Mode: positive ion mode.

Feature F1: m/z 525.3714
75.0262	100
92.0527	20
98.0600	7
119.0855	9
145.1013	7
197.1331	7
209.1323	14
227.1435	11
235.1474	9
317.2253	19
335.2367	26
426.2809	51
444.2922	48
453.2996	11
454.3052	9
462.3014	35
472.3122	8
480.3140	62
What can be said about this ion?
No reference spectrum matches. Candidate ion formulas, none certain: C29H53N2O4S+, score 0.55. Under C29H53N2O4S+: fragment formulas: 480.3140 C27H46NO4S+, 462.3014 C27H44NO3S+, 444.2922 C27H42NO2S+, 426.2809 C27H40NOS+, 335.2367 C16H35N2O3S+, 317.2253 C16H33N2O2S+, 227.1435 C16H19O+, 197.1331 C15H17+, 145.1013 C11H13+, 119.0855 C9H11+, 98.0600 C5H8NO+, 92.0527 C3H10NS+, 75.0262 C3H7S+. Mass differences fit C2H7N to 480.3140. Eluted at 378 s.

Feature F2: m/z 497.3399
75.0263	100 <C3H7S+>
92.0528	19 <C3H10NS+>
109.1008	9 <C8H13+>
209.1335	14
317.2240	10 <C16H33N2O2S+>
335.2361	26
426.2810	22 <C27H40NOS+ (H9NO3 lost)>
444.2936	16 <C27H42NO2S+ (2 H2O + NH3 lost)>
462.3029	10 <C27H44NO3S+ (H2O + NH3 lost)>
480.3128	26 <C27H46NO4S+ (NH3 lost)>
Annotation?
[M+NH4]+ of C27H45NO4S, probably CSCCNC(=O)CCC(C)C1CCC2C3C(=O)CC4CC(O)CCC4(C)C3CC(O)C12C. Eluted at 378 s.
Candidates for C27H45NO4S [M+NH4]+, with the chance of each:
  CSCCNC(=O)CCC(C)C1CCC2C3C(=O)CC4CC(O)CCC4(C)C3CC(O)C12C (0.73)
  something else (0.27)

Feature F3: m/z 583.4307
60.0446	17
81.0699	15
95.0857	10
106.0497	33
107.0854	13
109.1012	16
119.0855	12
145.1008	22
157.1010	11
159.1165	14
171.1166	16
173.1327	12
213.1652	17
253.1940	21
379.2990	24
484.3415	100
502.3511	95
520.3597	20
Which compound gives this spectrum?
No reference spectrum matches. Candidate ion formulas, none certain: C32H59N2O7+, score 0.49. Small ions: 173.1327 C13H17+, 171.1166 C13H15+, 159.1165 C12H15+, 157.1010 C12H13+, 145.1008 C11H13+, 119.0855 C9H11+, 109.1012 C8H13+, 107.0854 C8H11+, 106.0497 C3H8NO3+, 95.0857 C7H11+, 81.0699 C6H9+, 60.0446 C2H6NO+. Eluted at 379 s.

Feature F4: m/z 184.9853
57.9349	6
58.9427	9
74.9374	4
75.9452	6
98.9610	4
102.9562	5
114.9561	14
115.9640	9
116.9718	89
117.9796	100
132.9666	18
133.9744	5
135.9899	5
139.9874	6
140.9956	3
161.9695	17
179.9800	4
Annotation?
Likely inorganic or metal-containing ion. Eluted at 380 s.

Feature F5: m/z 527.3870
75.0262	100 <C3H7S+>
92.0528	18 <C3H10NS+>
95.0853	6 <C7H11+>
107.0855	6 <C8H11+>
145.1013	6 <C11H13+>
159.1167	7 <C12H15+>
174.0945	6 <C8H16NOS+>
199.1481	6 <C15H19+>
209.1323	12
213.1631	8 <C16H21+>
227.1426	6 <C16H19O+>
227.1785	6 <C17H23+>
319.2420	10 <C16H35N2O2S+>
337.2521	17 <C16H37N2O3S+>
428.2975	95 <C27H42NOS+ (C2H13NO3 lost)>
446.3081	47 <C27H44NO2S+ (C2H11NO2 lost)>
464.3186	19 <C27H46NO3S+ (C2H9NO lost)>
482.3291	32 <C27H48NO4S+ (C2H7N lost)>
What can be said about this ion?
C29H55N2O4S+; most likely C29H51NO4S as [M+NH4]+. No structure assigned. Eluted at 381 s.

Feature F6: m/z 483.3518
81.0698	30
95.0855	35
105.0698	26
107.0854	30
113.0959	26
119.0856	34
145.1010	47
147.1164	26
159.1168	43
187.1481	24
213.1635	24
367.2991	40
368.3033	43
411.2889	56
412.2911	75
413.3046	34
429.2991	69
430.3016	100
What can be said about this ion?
C27H48NO6+; most likely C27H44O6 as [M+NH4]+. No structure assigned. The selected precursor is its M+1 isotope peak. Eluted at 383 s.

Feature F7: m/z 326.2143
55.0546	6 <C4H7+ (*C=C(C)C)>
67.0545	10 <C5H7+>
69.0698	15 <C5H9+ (*CC=C(C)C)>
76.0217	6 <C2H6NS+>
79.0544	8 <C6H7+>
81.0698	100 <C6H9+>
93.0699	19 <C7H9+>
95.0854	37 <C7H11+>
98.9844	11
107.0854	14 <C8H11+>
109.1011	18 <C8H13+>
121.1011	20 <C9H13+>
122.0267	29 <C3H8NO2S+>
123.1170	9 <C9H15+ (*C=C(C)CCC=C(C)C)>
135.1170	8 <C10H15+>
137.1326	6 <C10H17+ (*CC=C(C)CCC=C(C)C)>
149.1326	20 <C11H17+>
261.8943	5
Which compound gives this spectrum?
[M+H]+ of C18H31NO2S, probably S-farnesylcysteine, CC(C)=CCCC(C)=CCCC(C)=CCSCC(N)C(=O)O. Eluted at 384 s.
Candidates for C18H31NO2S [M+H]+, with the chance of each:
  S-farnesylcysteine, CC(C)=CCCC(C)=CCCC(C)=CCSCC(N)C(=O)O (0.70)
  CC(C)=CCCC(C)=CCCC(C)=CCNC(CS)C(=O)O (0.08)
  something else (0.22)

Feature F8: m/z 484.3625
81.0697	9 <C6H9+>
93.0699	9 <C7H9+>
95.0856	13 <C7H11+>
105.0700	8 <C8H9+>
107.0853	11 <C8H11+>
119.0858	12 <C9H11+>
121.1007	8 <C9H13+>
133.1006	9 <C10H13+>
145.1012	15 <C11H13+>
147.1170	9 <C11H15+>
159.1165	12 <C12H15+>
199.1480	8 <C15H19+>
213.1640	8 <C16H21+>
367.2987	10 <C26H39O+>
413.3039	100 <C27H41O3+ (H9NO3 lost)>
430.3009	8
431.3143	66 <C27H43O4+ (2 H2O + NH3 lost)>
484.3643	10 <C27H50NO6+ precursor>
Which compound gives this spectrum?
C27H50NO6+; most likely C27H46O6 as [M+NH4]+. No structure assigned. Eluted at 386 s.
Candidates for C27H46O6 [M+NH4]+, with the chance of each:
  CC(CCC(O)C(C)C(=O)O)C1CCC2C3C(O)CC4CC(O)CCC4(C)C3CC(O)C12C (0.16)
  CC(CCCC(CO)C(=O)O)C1CCC2C3C(O)CC4CC(O)CCC4(C)C3CC(O)C12C (0.15)
  CC(CC(O)CC(C)C1CCC2C3C(O)CC4CC(O)CCC4(C)C3CC(O)C12C)C(=O)O (0.09)
  CC(CCCC(C)C1CCC2C3C(O)C(O)C4CC(O)CCC4(C)C3CC(O)C12C)C(=O)O (0.04)
  CC(CCC(O)C(C)C1CCC2C3C(O)CC4CC(O)CCC4(C)C3CC(O)C12C)C(=O)O (0.03)
  something else (0.53)

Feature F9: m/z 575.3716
81.0698	14 <C6H9+>
95.0855	14 <C7H11+>
97.1013	10 <C7H13+>
105.0699	11 <C8H9+>
107.0856	15 <C8H11+>
109.1011	11 <C8H13+>
119.0852	13 <C9H11+>
126.0219	35 <C2H8NO3S+>
133.1012	11 <C10H13+>
145.1009	30 <C11H13+>
159.1168	23 <C12H15+>
171.1166	12 <C13H15+>
173.1317	8 <C13H17+>
199.1477	10 <C15H19+>
253.1943	10 <C19H25+>
379.2983	20
504.3134	97 <C29H46NO4S+ (H9NO3 lost)>
522.3245	100 <C29H48NO5S+ (2 H2O + NH3 lost)>
Which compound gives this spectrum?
Tentatively CC(CCCC(C)C1CCC2C3C(O)CC4CC(O)CCC4(C)C3CC(O)C12C)C(=O)NCCS(=O)(=O)O or a related isomer (C29H51NO7S, [M+NH4]+). Likely class: Steroids and steroid derivatives. Eluted at 387 s.
Candidates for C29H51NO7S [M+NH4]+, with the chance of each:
  CC(CCCC(C)C1CCC2C3C(O)CC4CC(O)CCC4(C)C3CC(O)C12C)C(=O)NCCS(=O)(=O)O (0.27)
  CC(CCCC(C)C1CCC2C3C(O)CC4CC(O)CC(O)C4(C)C3CCC12C)C(=O)NCCS(=O)(=O)O (0.03)
  something else (0.70)

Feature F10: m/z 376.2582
57.0701	42 <C4H9+ (*C(C)(C)C)>
77.1038	1
125.0710	5 <C6H9N2O+>
126.0546	3 <C6H8NO2+>
208.1441	2 <C11H18N3O+>
209.1281	9 <C11H17N2O2+>
215.9858	1
218.1282	4 <C12H16N3O+>
219.1122	2 <C12H15N2O2+>
242.7404	1
260.1475	1
275.1734	6
292.2016	9 <C16H26N3O2+ (*Nc1cc(NC(=O)C(C)(C)C)cc(NC(=O)C(C)(C)C)c1)>
293.1853	8 <C16H25N2O3+ (C5H9N lost)>
302.1860	16 <C17H24N3O2+ (C4H10O lost)>
376.2588	100 <C21H34N3O3+ precursor>
What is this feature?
[M+H]+ of C21H33N3O3, probably CC(C)(C)C(=O)Nc1cc(NC(=O)C(C)(C)C)cc(NC(=O)C(C)(C)C)c1. Eluted at 387 s.
Candidates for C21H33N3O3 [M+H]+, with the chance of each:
  CC(C)(C)C(=O)Nc1cc(NC(=O)C(C)(C)C)cc(NC(=O)C(C)(C)C)c1 (0.75)
  something else (0.25)

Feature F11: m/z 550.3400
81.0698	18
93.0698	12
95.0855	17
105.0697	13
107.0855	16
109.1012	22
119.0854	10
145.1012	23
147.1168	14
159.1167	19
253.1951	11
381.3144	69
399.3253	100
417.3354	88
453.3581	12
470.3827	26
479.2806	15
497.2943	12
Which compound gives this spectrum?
Ion formula C27H52NO8S+; adduct and structure open. Eluted at 388 s.

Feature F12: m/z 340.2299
67.0544	10 <C5H7+>
69.0698	9 <C5H9+ (*CC=C(C)C)>
76.0216	8 <C2H6NS+>
79.0542	9 <C6H7+>
81.0698	100 <C6H9+>
93.0699	14 <C7H9+>
95.0855	29 <C7H11+>
107.0853	8 <C8H11+>
109.1013	12 <C8H13+>
119.0160	9 <C4H7O2S+>
121.1013	21 <C9H13+>
123.1167	5 <C9H15+ (*C=C(C)CCC=C(C)C)>
135.1163	7 <C10H15+>
136.0427	34 <C4H10NO2S+ (*SCC(N)C(=O)OC)>
137.1326	12 <C10H17+ (*CC=C(C)CCC=C(C)C)>
149.1325	14 <C11H17+>
254.8374	5
305.8171	5
Best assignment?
[M+H]+ of C19H33NO2S, probably S-[(2E,6E)-farnesyl]-cysteine methyl ester, COC(=O)C(N)CSCC=C(C)CCC=C(C)CCC=C(C)C. Likely class: Prenol lipids. Eluted at 392 s.
Candidates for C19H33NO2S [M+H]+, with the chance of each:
  S-[(2E,6E)-farnesyl]-cysteine methyl ester, COC(=O)C(N)CSCC=C(C)CCC=C(C)CCC=C(C)C (0.77)
  something else (0.23)

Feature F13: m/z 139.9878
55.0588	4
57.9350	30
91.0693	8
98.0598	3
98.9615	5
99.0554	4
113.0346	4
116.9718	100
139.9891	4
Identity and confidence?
Likely inorganic or metal-containing ion. A better scan would help confirm this. Eluted at 392 s.

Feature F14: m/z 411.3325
55.0545	5 <C4H7+>
60.0558	10
69.0698	6 <C5H9+>
70.0650	46 <C4H8N+>
72.0807	5 <C4H10N+>
81.0698	5 <C6H9+>
91.0626	7
93.0695	4 <C7H9+>
95.0853	5 <C7H11+>
112.0869	12 <C5H10N3+>
115.0866	7 <C5H11N2O+>
116.0706	17 <C5H10NO2+>
158.0921	19 <C6H12N3O2+>
175.1193	10 <C6H15N4O2+>
273.0566	3
342.3635	4
394.3053	5 <C22H40N3O3+ (NH3 lost)>
411.3322	100 <C22H43N4O3+ precursor>
What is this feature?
Tentatively the lipid FA 16:1 amide of arginine (C22H42N4O3, [M+H]+). Eluted at 393 s.

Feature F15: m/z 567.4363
81.0697	11 <C6H9+>
90.0548	23 <C3H8NO2+>
95.0854	10 <C7H11+>
107.0854	12 <C8H11+>
109.1010	10 <C8H13+>
119.0856	9 <C9H11+>
133.1010	11 <C10H13+>
145.1010	16 <C11H13+>
157.1010	12 <C12H13+>
159.1170	21 <C12H15+>
171.1163	10 <C13H15+>
199.1467	8
213.1632	13 <C16H21+>
253.1948	11 <C19H25+>
379.2986	18
468.3456	55 <C30H46NO3+ (C2H13NO3 lost)>
486.3569	100 <C30H48NO4+ (C2H11NO2 lost)>
504.3684	9 <C30H50NO5+ (C2H9NO lost)>
Annotation?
Ion formula probably C32H59N2O6+. Eluted at 393 s.

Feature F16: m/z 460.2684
69.0335	5 <C4H5O+>
107.0854	13 <C8H11+>
119.0854	100 <C9H11+>
135.0803	19 <C9H11O+>
281.1379	4
415.2104	7 <C24H31O6+ (C2H7N lost)>
Best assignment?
Ion formula probably C26H38NO6+. A better scan would help confirm this. Eluted at 399 s.

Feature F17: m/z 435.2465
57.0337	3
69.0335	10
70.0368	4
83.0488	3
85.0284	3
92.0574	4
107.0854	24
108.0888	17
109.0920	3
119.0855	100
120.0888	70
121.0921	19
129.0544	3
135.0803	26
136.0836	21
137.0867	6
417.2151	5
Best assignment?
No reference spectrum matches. Candidate ion formulas, none certain: C23H35N2O6+, score 0.13. Small ions: 135.0803 C9H11O+, 119.0855 C9H11+, 107.0854 C8H11+, 69.0335 C4H5O+. Eluted at 400 s.

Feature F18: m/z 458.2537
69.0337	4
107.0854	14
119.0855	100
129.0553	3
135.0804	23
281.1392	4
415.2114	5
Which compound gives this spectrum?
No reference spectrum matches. Candidate ion formulas, none certain: C26H36NO6+, score 0.83. Under C26H36NO6+: main product ions: 415.2114 C24H31O6+, 135.0804 C9H11O+, 119.0855 C9H11+, 107.0854 C8H11+. Eluted at 400 s.

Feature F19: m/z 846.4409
69.0335	5 <C4H5O+>
107.0855	18 <C8H11+>
119.0854	100 <C9H11+>
135.0804	23 <C9H11O+>
281.1377	6 <C15H21O5+>
415.2103	28 <C24H31O6+>
What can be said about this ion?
Ion formula probably C48H64NO12+. This ion alone may not settle the call. Eluted at 401 s.

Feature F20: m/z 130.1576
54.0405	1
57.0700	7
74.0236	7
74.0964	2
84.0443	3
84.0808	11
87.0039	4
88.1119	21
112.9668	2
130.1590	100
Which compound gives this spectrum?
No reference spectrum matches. No confident formula. Small ions: 88.1119 C5H14N+, 74.0964 C4H12N+, 57.0700 C4H9+. Eluted at 402 s.

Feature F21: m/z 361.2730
81.0703	7 <C6H9+>
95.0856	19 <C7H11+>
105.0694	7 <C8H9+>
107.0853	7 <C8H11+>
119.0854	9 <C9H11+>
121.1010	9 <C9H13+>
133.1009	9 <C10H13+>
145.1013	12 <C11H13+>
157.1003	12 <C12H13+>
159.1162	13 <C12H15+>
187.1478	8 <C14H19+>
213.1639	6 <C16H21+>
253.1949	44
271.2058	10 <C19H27O+ (C4H10O2 lost)>
307.2430	7 <C23H31+ (3 H2O lost)>
325.2521	9 <C23H33O+ (2 H2O lost)>
343.2631	7 <C23H35O2+ (H2O lost)>
361.2731	100 <C23H37O3+ precursor>
Identity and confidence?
Ion formula C23H37O3+; adduct and structure open. Likely class: Steroids and steroid derivatives. Eluted at 403 s.

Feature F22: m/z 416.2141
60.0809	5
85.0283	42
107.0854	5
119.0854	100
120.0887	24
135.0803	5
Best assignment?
Ion formula probably C24H31O6+. The selected precursor is its M+1 isotope peak. Eluted at 405 s.

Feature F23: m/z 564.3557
81.0697	28 <C6H9+>
93.0697	19 <C7H9+>
95.0855	24 <C7H11+>
107.0855	26 <C8H11+>
119.0855	18 <C9H11+>
121.1011	18 <C9H13+>
123.1168	40 <C9H15+>
141.1270	22 <C9H17O+>
145.1013	26 <C11H13+>
147.1163	22 <C11H15+>
159.1170	20 <C12H15+>
161.1324	18 <C12H17+>
253.1932	22
377.3190	39
395.3299	100
413.3409	100
431.3551	29 <C25H51O3S+>
466.3882	19 <C28H52NO4+ (H2O4S lost)>
Best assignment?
C28H54NO8S+; most likely C28H50O8S as [M+NH4]+. No structure assigned. Eluted at 407 s.
Candidates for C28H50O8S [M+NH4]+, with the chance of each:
  CC(CCC(C)(O)C(C)(C)OS(=O)(=O)O)C1CCC2C3C(O)CC4CC(O)CCC4(C)C3CC(O)C12C (in silico) (0.13)
  something else (0.87)

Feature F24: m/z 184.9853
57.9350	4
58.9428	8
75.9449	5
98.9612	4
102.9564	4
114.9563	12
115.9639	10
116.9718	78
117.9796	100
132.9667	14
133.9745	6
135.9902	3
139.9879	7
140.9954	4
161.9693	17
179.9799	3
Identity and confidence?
Likely inorganic or metal-containing ion. Eluted at 407 s.

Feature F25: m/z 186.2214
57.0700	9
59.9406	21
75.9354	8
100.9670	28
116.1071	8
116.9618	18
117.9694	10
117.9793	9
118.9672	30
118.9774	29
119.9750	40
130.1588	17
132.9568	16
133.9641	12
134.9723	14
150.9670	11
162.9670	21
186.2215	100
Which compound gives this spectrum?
Ion formula C12H28N+; adduct and structure open. Much of the strong signal is not assigned to this ion. Eluted at 408 s.

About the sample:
Source: Mus musculus
Mass spectrometer: Q Exactive
Preparation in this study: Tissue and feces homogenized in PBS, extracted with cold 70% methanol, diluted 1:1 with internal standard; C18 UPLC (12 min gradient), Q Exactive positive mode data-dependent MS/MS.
Genotype: Baat knockout
Extract: 70% methanol
Material: jejunum
Title: BAAT knockout mouse metabolome
Repository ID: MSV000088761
